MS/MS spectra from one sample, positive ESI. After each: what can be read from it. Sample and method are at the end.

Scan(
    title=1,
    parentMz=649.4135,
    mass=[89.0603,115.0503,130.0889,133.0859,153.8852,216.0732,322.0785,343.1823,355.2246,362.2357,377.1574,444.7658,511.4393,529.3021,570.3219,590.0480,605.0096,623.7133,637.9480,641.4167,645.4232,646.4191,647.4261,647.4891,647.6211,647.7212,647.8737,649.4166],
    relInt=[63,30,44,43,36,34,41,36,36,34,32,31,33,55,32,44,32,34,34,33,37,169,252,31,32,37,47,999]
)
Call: Ion formula C31H62NaO12+; adduct and structure open. This ion alone may not settle the call. RT = 6.0 min

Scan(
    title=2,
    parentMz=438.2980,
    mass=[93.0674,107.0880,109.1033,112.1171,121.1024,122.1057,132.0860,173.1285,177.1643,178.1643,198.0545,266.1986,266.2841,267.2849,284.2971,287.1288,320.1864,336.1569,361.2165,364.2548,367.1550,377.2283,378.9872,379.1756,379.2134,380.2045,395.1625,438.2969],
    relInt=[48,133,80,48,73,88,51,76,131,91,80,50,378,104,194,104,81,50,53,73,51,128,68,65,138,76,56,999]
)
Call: Ion formula C21H45NO6P+; adduct and structure open. This scan alone may not settle the call. RT = 6.0 min

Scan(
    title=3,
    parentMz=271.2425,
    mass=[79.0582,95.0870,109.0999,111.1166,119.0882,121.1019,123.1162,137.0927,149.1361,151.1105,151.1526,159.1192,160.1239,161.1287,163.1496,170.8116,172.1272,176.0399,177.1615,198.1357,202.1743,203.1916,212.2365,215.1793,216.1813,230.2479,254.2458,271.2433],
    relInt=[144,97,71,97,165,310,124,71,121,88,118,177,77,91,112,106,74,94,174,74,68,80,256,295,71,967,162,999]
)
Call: Ion formula C20H31+; adduct and structure open. This scan alone may not settle the call. Much of the strong signal is not assigned to this ion. RT = 6.0 min

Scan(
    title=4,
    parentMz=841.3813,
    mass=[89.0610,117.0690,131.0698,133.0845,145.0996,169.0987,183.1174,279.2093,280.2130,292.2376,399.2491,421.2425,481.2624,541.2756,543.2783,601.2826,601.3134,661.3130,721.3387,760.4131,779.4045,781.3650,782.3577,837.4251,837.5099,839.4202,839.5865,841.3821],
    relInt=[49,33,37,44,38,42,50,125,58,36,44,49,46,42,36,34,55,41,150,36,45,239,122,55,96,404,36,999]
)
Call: Ion formula probably C39H62NaO18+. This ion alone may not settle the call. RT = 6.0 min

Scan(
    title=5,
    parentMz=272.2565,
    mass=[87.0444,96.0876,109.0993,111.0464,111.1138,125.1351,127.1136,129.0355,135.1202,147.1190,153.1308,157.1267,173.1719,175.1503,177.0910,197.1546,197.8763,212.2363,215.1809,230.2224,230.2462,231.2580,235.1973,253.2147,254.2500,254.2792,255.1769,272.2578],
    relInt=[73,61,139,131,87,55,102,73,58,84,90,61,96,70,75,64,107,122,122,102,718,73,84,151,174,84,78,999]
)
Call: Neutral losses: C2H2O to 230.2462, C2H4O2 to 212.2363. Formula: undetermined. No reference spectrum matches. RT = 6.0 min

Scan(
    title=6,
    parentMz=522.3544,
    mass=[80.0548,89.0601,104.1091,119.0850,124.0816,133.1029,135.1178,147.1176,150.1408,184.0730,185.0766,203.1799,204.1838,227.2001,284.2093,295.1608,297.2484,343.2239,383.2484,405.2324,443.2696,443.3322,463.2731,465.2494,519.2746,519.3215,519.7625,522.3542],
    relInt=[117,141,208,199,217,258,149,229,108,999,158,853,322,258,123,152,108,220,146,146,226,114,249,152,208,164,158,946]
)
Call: Ion formula C26H53NO7P+; adduct and structure open. This scan alone may not settle the call. RT = 6.0 min

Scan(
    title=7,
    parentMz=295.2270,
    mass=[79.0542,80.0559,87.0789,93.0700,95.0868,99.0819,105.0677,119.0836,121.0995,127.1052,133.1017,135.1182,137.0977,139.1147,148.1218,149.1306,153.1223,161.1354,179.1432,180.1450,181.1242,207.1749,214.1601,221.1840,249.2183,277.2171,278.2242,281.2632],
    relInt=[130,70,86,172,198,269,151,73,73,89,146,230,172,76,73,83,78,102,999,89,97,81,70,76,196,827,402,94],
    label=["C6H7+","","","C7H9+","","","","","","","C10H13+","","","","","","","","C12H19O+","","","C14H23O+ (loss of C4H8O2)","","","","C18H29O2+ (loss of H2O)","C18H30O2+•",""]
)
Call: Likely formula C18H30O3 ([M+H]+, ion C18H31O3+). This scan alone may not settle the call. (p = 0.79). RT = 6.0 min

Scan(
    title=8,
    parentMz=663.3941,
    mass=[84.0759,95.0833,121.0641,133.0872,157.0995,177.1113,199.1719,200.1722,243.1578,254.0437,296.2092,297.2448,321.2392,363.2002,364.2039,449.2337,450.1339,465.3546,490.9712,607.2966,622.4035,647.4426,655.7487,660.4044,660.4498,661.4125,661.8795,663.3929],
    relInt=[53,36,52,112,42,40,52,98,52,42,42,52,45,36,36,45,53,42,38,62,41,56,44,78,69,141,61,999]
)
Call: Ion formula probably C33H59O13+. This scan alone may not settle the call. RT = 6.0 min

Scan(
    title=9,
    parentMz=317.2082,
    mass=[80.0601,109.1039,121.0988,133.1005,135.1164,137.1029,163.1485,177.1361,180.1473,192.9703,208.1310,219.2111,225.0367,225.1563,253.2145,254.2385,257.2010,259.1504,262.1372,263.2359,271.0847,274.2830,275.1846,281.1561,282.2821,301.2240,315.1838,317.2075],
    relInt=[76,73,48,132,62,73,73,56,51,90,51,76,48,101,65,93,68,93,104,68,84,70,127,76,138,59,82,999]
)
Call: Ion formula C18H30NaO3+; adduct and structure open. This ion alone may not settle the call. RT = 6.1 min

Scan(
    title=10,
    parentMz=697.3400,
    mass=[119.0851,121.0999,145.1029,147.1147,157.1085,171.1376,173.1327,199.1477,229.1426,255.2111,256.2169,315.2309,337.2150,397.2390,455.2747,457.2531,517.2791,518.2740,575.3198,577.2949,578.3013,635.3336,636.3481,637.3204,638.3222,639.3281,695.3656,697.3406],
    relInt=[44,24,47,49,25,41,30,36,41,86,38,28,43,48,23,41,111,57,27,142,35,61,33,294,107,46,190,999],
    label=["C9H11+","","","","","C10H19O2+","C13H17+","C15H19+","","C19H27+","","","C21H30NaO2+","","","","C27H42NaO8+","C25H42O11+•","C30H48NaO9+","","","","C32H53NaO11+•","C31H50NaO12+ (loss of C2H4O2)","","","","precursor"]
)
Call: Ion formula probably C33H54NaO14+. This scan alone may not settle the call. (p = 0.80). RT = 6.1 min

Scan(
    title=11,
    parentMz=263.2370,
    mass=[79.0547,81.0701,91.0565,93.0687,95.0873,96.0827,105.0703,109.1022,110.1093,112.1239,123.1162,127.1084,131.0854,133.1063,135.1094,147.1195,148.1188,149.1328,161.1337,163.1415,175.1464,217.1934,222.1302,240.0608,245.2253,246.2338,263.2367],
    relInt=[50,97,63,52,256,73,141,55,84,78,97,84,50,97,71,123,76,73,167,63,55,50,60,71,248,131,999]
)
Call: Ion formula C18H31O+; adduct and structure open. RT = 6.1 min

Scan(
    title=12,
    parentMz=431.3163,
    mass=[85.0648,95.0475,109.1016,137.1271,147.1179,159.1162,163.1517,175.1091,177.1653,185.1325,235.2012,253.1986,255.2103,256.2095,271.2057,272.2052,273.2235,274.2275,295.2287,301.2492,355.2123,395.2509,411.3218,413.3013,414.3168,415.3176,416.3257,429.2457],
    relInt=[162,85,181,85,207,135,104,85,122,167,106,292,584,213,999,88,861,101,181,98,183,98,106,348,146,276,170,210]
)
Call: Low-mass fragments fit 109.1016 C8H13+, 85.0648 C5H9O+. Formula: undetermined. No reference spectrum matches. RT = 6.1 min

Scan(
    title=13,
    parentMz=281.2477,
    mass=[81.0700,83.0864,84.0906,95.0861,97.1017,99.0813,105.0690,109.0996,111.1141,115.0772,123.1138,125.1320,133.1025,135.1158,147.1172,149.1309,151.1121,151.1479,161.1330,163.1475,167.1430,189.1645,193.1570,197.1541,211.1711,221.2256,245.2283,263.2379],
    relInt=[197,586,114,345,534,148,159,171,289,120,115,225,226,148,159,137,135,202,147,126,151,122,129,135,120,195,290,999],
    label=["C6H9+","C6H11+","","C7H11+","C7H13+","C6H11O+","C8H9+","","","","","C9H17+","","","C11H15+","","C10H15O+","C11H19+","","C12H19+","C11H19O+","","","C12H21O2+ (loss of C6H12)","","C16H29+ (loss of C2H4O2)","","C18H31O+ (loss of H2O)"]
)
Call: Likely formula C18H32O2 ([M+H]+, ion C18H33O2+). (p = 0.82). RT = 6.1 min

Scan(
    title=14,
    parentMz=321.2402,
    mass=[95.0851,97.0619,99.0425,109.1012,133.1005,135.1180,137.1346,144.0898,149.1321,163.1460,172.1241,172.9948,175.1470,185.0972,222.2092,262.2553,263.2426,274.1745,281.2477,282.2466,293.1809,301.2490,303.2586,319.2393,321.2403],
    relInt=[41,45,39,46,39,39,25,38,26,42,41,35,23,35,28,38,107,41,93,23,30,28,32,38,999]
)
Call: Ion formula C18H34NaO3+; adduct and structure open. This ion alone may not settle the call. RT = 6.1 min

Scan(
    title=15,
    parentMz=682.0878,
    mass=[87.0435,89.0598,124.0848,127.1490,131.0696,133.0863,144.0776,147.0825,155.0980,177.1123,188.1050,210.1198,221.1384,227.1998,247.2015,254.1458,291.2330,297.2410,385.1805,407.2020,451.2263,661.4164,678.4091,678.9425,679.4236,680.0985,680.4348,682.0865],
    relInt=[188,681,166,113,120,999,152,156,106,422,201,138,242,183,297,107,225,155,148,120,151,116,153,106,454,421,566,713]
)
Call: Low-mass fragments fit 133.0863 C6H13O3+, 89.0598 C4H9O2+. Formula: undetermined. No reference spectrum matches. RT = 6.1 min

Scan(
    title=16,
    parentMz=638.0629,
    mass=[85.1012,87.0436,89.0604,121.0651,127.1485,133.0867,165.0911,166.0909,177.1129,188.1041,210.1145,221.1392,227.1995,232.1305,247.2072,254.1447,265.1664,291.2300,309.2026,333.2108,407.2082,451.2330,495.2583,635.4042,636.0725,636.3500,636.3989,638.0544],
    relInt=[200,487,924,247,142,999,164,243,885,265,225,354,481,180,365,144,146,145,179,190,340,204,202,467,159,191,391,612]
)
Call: Low-mass fragments fit 127.1485 C9H19+, 121.0651 C8H9O+, 87.0436 C4H7O2+, 85.1012 C6H13+. Formula: undetermined. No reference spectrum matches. RT = 6.1 min

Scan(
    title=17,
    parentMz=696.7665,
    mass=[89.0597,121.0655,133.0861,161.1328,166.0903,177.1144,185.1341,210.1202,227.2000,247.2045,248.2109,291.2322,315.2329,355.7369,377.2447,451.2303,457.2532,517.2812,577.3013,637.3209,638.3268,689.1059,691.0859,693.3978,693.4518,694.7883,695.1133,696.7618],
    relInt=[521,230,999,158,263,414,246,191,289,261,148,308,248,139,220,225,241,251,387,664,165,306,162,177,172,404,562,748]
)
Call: Low-mass fragments fit 161.1328 C12H17+, 133.0861 C6H13O3+, 89.0597 C4H9O2+. Formula: undetermined. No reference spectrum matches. RT = 6.1 min

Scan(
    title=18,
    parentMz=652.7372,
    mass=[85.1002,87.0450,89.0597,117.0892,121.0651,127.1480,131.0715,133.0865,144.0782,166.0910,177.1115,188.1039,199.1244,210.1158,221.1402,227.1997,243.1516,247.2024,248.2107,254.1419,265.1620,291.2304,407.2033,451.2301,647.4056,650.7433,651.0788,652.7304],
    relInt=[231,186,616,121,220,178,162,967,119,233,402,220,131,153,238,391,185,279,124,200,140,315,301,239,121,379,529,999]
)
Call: Low-mass fragments fit 133.0865 C6H13O3+, 127.1480 C9H19+, 121.0651 C8H9O+, 89.0597 C4H9O2+. Formula: undetermined. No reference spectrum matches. RT = 6.1 min

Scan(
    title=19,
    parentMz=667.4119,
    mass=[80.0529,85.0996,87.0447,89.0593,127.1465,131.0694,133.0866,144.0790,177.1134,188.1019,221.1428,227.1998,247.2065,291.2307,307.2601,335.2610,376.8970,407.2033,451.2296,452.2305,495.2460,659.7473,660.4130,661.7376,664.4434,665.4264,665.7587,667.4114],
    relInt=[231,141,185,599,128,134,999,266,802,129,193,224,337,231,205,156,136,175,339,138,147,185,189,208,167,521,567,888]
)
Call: Low-mass fragments fit 133.0866 C6H13O3+, 89.0593 C4H9O2+, 87.0447 C4H7O2+. Formula: undetermined. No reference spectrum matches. RT = 6.1 min

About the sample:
Sample origin: Homo sapiens
Acquired on: maXis
Study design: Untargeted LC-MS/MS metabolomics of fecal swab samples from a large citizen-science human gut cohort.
Clinical group: healthy
Material: feces
Extract: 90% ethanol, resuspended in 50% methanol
Data set: AmericanGut3K dataset
Tags: Fecal
